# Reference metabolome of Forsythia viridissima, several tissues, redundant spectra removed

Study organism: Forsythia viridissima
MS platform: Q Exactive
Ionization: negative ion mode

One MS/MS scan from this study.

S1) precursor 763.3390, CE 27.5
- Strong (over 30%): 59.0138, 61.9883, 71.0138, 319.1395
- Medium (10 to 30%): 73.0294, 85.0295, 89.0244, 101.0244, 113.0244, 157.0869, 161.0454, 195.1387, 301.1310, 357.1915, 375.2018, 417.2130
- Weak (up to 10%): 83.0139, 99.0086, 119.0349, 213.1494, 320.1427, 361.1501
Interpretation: Main product ions: 319.1395 C14H23O8-, 59.0138 C2H3O2-. Best ion formula, uncertain: C35H55O18-. Estimated probability 0.59.
